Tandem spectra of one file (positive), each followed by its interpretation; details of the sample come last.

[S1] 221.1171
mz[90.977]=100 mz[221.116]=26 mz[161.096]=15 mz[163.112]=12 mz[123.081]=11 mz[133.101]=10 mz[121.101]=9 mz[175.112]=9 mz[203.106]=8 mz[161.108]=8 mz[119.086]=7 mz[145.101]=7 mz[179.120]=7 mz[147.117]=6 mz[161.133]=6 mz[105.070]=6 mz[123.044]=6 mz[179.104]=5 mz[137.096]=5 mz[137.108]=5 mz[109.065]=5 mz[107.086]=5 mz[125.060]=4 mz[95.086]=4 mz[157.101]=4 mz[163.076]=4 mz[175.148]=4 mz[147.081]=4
Ion formula C13H17O3+; adduct and structure open. Much of the strong signal is not assigned to this ion. Elutes at 13.8 min.

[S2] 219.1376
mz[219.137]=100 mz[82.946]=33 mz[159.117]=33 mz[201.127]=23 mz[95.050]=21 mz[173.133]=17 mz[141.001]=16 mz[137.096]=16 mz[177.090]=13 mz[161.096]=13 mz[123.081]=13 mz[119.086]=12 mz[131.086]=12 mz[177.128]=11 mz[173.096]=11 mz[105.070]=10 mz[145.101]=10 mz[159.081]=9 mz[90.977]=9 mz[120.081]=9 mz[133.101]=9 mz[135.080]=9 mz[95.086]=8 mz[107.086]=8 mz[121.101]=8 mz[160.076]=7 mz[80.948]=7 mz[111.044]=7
Mass differences fit H2O to 201.127, C3H6 to 177.090, CH2O2 to 173.133, C2H4O2 to 159.117. Low-mass fragments fit 173.133 C13H17+, 159.117 C12H15+, 131.086 C10H11+, 119.086 C9H11+, 111.044 C6H7O2+, 107.086 C8H11+, 105.070 C8H9+, 95.086 C7H11+, 95.050 C6H7O+. Elutes at 13.9 min.

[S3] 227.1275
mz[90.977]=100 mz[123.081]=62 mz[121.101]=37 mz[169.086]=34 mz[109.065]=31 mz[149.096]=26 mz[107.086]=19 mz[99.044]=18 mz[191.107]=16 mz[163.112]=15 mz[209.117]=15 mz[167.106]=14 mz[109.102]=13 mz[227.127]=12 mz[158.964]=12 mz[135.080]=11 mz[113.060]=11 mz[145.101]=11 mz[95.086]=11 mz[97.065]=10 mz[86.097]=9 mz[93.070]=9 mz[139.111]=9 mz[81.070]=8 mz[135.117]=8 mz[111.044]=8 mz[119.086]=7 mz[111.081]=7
Ion C12H19O4+, likely [M+H]+ of C12H18O4; structure open. Estimated probability 0.84. Elutes at 15.0 min.
Annotated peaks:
  81.070: C6H9+
  93.070: C7H9+
  95.086: C7H11+
  97.065: C6H9O+
  99.044: C5H7O2+
  107.086: C8H11+
  109.065: C7H9O+
  109.102: C8H13+
  111.044: C6H7O2+
  111.081: C7H11O+
  113.060: C6H9O2+
  119.086: C9H11+
  139.111: C9H15O+
  145.101: C11H13+
  163.112: C11H15O+
  167.106: C10H15O2+
  169.086: C9H13O3+
  191.107: C12H15O2+
  209.117: C12H17O3+
  227.127: precursor

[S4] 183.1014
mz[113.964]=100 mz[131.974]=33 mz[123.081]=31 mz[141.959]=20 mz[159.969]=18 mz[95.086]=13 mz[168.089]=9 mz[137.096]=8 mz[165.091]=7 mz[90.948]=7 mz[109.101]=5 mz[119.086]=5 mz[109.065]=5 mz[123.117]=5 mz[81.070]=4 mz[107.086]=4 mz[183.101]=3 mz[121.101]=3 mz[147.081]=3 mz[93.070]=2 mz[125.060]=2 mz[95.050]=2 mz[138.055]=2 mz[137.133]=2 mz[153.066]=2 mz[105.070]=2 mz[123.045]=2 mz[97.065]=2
Ion C10H15O3+, likely [M+H]+ of C10H14O3; structure open. Much of the strong signal is not assigned to this ion. Elutes at 14.4 min.

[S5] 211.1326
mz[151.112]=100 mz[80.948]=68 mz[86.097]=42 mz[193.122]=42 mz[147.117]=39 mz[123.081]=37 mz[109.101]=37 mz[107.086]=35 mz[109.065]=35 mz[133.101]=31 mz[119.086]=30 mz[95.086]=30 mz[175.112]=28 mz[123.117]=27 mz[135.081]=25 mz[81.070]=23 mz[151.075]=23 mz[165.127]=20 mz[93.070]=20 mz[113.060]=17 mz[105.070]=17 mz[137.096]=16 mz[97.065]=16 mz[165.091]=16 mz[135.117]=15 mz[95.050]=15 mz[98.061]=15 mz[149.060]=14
Mass differences fit H2O to 193.122, 2 H2O to 175.112, CH2O2 to 165.127, C2H4O2 to 151.112. Low-mass fragments fit 165.127 C11H17O+, 151.112 C10H15O+, 119.086 C9H11+, 113.060 C6H9O2+, 109.101 C8H13+, 109.065 C7H9O+, 107.086 C8H11+, 105.070 C8H9+, 97.065 C6H9O+, 95.086 C7H11+, 95.050 C6H7O+, 93.070 C7H9+, 86.097 C5H12N+, 81.070 C6H9+. Commonly read as 86.097 (leucine or isoleucine immonium), though other structures fit. Elutes at 14.0 min.

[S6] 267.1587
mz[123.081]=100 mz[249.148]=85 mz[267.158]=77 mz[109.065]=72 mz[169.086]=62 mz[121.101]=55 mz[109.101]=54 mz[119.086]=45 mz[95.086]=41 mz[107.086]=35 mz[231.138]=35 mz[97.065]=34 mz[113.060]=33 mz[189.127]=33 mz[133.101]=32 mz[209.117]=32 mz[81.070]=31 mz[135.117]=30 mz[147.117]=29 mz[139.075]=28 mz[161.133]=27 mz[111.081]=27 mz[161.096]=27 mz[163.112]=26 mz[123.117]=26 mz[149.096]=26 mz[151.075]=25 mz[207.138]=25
Mass differences fit H2O to 249.148, 2 H2O to 231.138, C2H4O2 to 207.138. Low-mass fragments fit 161.133 C12H17+, 119.086 C9H11+, 113.060 C6H9O2+, 111.081 C7H11O+, 109.101 C8H13+, 109.065 C7H9O+, 107.086 C8H11+, 97.065 C6H9O+, 95.086 C7H11+, 81.070 C6H9+. Elutes at 14.0 min.

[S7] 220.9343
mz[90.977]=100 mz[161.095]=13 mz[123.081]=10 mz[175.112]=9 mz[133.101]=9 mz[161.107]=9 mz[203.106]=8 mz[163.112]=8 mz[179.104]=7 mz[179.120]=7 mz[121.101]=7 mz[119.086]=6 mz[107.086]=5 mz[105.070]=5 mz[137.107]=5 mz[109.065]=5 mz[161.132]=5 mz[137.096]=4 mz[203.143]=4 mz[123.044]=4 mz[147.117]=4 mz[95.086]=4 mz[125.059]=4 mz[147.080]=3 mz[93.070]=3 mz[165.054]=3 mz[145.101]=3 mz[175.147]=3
Unknown. Elutes at 14.5 min.

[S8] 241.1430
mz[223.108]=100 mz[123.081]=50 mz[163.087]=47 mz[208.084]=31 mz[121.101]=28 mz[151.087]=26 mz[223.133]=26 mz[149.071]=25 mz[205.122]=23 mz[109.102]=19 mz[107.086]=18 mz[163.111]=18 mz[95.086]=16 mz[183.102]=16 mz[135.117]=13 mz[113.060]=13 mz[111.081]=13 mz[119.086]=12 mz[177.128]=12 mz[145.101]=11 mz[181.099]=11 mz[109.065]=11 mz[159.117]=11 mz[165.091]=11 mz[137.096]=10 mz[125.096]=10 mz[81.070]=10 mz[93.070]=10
Ion C13H21O4+, likely [M+H]+ of C13H20O4; structure open. Estimated probability 0.80. Elutes at 13.6 min.
Annotated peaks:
  81.070: C6H9+
  93.070: C7H9+
  95.086: C7H11+
  107.086: C8H11+
  109.065: C7H9O+
  109.102: C8H13+
  111.081: C7H11O+
  113.060: C6H9O2+
  119.086: C9H11+
  125.096: C8H13O+
  145.101: C11H13+
  159.117: C12H15+
  163.111: C11H15O+
  177.128: C12H17O+
  183.102: C10H15O3+
  205.122: C13H17O2+
  223.133: C13H19O3+

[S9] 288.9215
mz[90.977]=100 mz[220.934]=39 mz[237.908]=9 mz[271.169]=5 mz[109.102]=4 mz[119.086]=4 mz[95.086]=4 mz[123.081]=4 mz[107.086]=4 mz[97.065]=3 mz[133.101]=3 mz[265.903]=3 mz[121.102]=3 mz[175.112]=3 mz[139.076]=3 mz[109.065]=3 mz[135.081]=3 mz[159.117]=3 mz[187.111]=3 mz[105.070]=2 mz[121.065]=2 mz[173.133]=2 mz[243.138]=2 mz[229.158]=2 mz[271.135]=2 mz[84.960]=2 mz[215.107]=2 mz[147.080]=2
Reads as inorganic or metal-containing ion. A better scan would help confirm this. Estimated probability 0.78. Elutes at 13.9 min.

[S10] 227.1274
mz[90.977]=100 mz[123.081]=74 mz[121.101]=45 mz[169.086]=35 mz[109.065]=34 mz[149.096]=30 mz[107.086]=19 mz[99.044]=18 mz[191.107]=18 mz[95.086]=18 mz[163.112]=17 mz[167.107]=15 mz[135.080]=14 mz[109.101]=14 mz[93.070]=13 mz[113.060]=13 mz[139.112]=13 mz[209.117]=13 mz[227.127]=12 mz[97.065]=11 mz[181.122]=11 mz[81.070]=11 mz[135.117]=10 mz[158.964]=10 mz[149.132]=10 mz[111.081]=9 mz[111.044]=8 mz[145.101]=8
Ion C12H19O4+, likely [M+H]+ of C12H18O4; structure open. Estimated probability 0.84. Elutes at 13.6 min.
Annotated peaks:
  81.070: C6H9+
  93.070: C7H9+
  95.086: C7H11+
  97.065: C6H9O+
  99.044: C5H7O2+
  107.086: C8H11+
  109.065: C7H9O+
  109.101: C8H13+
  111.044: C6H7O2+
  111.081: C7H11O+
  113.060: C6H9O2+
  139.112: C9H15O+
  145.101: C11H13+
  149.132: C11H17+
  163.112: C11H15O+
  167.107: C10H15O2+
  169.086: C9H13O3+
  181.122: C11H17O2+
  191.107: C12H15O2+
  209.117: C12H17O3+
  227.127: precursor

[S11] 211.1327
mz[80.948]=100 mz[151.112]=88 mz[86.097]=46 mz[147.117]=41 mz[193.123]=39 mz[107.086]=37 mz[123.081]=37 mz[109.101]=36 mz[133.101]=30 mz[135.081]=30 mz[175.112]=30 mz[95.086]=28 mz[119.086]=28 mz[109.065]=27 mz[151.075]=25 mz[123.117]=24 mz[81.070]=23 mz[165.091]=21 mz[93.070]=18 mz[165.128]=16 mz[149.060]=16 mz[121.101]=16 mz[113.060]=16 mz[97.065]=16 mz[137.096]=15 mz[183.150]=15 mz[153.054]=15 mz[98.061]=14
Mass differences fit H2O to 193.123, 2 H2O to 175.112, C2H6O to 165.091, C2H4O2 to 151.112. Low-mass fragments fit 165.128 C11H17O+, 151.112 C10H15O+, 119.086 C9H11+, 113.060 C6H9O2+, 109.101 C8H13+, 109.065 C7H9O+, 107.086 C8H11+, 97.065 C6H9O+, 95.086 C7H11+, 93.070 C7H9+, 86.097 C5H12N+, 81.070 C6H9+. Commonly read as 86.097 (leucine or isoleucine immonium), though other structures fit. Elutes at 14.9 min.

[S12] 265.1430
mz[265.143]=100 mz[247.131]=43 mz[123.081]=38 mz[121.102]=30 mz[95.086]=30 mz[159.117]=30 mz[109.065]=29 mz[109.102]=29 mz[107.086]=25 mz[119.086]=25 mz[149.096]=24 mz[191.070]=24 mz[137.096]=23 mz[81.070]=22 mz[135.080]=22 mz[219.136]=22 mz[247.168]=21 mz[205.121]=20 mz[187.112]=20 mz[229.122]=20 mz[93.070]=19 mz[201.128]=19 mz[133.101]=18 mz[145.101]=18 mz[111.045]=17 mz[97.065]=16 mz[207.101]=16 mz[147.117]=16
Ion formula C15H21O4+; adduct and structure open. Estimated probability 1.00. Elutes at 13.6 min.
Annotated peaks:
  81.070: C6H9+
  93.070: C7H9+
  95.086: C7H11+
  97.065: C6H9O+
  107.086: C8H11+
  109.065: C7H9O+
  109.102: C8H13+
  111.045: C6H7O2+
  119.086: C9H11+
  145.101: C11H13+
  159.117: C12H15+
  187.112: C13H15O+
  201.128: C14H17O+
  229.122: C15H17O2+
  265.143: precursor

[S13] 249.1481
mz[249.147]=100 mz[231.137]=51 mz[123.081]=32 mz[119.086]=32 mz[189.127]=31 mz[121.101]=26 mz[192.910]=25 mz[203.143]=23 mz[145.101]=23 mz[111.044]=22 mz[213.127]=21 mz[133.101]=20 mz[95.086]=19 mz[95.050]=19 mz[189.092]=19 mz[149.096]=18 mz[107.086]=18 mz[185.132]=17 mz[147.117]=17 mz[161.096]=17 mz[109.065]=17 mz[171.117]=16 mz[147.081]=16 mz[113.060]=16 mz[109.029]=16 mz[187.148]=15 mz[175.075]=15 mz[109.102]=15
Mass differences fit H2O to 231.137, 2 H2O to 213.127, CH2O2 to 203.143, C2H4O2 to 189.127. Low-mass fragments fit 171.117 C13H15+, 119.086 C9H11+, 113.060 C6H9O2+, 111.044 C6H7O2+, 109.102 C8H13+, 109.065 C7H9O+, 109.029 C6H5O2+, 107.086 C8H11+, 95.086 C7H11+, 95.050 C6H7O+. Elutes at 13.6 min.

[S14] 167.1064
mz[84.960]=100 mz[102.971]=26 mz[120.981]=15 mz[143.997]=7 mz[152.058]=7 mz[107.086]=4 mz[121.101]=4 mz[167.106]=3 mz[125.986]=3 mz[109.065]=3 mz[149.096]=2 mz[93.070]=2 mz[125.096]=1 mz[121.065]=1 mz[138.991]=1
Tentative composition C10H15O2+. Much of the strong signal is not assigned to this ion. Elutes at 13.6 min.

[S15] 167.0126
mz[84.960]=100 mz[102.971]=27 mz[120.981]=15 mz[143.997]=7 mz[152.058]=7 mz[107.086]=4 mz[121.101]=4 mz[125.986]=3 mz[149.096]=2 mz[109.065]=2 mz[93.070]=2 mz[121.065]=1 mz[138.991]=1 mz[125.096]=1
Reads as inorganic or metal-containing ion. Estimated probability 0.80. Elutes at 13.6 min.

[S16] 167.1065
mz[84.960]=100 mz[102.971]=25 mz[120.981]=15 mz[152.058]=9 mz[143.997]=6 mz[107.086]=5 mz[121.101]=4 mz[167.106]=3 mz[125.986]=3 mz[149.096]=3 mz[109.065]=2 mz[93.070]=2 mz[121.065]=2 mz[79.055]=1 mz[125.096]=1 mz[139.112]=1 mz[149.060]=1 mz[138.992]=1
Tentative composition C10H15O2+. Much of the strong signal is not assigned to this ion. Elutes at 14.5 min.

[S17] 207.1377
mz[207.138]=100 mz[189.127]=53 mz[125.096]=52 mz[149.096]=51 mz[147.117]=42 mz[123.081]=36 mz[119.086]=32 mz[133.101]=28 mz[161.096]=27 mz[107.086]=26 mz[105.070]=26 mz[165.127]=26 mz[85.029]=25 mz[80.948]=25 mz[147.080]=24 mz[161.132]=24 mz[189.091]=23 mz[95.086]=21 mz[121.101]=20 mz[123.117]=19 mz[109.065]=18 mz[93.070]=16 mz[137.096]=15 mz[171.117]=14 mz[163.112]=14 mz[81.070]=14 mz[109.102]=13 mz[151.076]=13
Ion C13H19O2+, likely [M+H]+ of C13H18O2; structure open. Estimated probability 0.75. Elutes at 13.9 min.
Annotated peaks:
  81.070: C6H9+
  85.029: C4H5O2+
  93.070: C7H9+
  95.086: C7H11+
  105.070: C8H9+
  107.086: C8H11+
  109.065: C7H9O+
  109.102: C8H13+
  119.086: C9H11+
  125.096: C8H13O+
  147.080: C10H11O+
  151.076: C9H11O2+
  161.096: C11H13O+
  161.132: C12H17+
  163.112: C11H15O+
  165.127: C11H17O+
  171.117: C13H15+
  189.127: C13H17O+
  207.138: precursor

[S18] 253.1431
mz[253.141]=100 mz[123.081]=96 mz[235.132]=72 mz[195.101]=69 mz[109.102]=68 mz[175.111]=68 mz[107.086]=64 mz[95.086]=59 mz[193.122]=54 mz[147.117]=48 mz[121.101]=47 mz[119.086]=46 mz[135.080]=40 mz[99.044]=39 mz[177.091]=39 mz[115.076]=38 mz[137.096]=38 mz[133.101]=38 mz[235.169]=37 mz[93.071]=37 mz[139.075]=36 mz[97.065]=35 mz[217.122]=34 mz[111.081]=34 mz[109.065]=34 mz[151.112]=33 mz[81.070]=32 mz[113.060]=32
Mass differences fit H2O to 235.132, 2 H2O to 217.122, C2H4O2 to 193.122, C6H10O4 to 107.086. Low-mass fragments fit 151.112 C10H15O+, 119.086 C9H11+, 115.076 C6H11O2+, 113.060 C6H9O2+, 111.081 C7H11O+, 109.102 C8H13+, 109.065 C7H9O+, 107.086 C8H11+, 99.044 C5H7O2+, 97.065 C6H9O+, 95.086 C7H11+, 93.071 C7H9+, 81.070 C6H9+. Elutes at 13.9 min.

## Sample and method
Source given for the study: environmental samples
Mass spectrometer: Q Exactive
Sample: material: seawater dissolved organic matter; extract: PPL solid-phase extraction
Title: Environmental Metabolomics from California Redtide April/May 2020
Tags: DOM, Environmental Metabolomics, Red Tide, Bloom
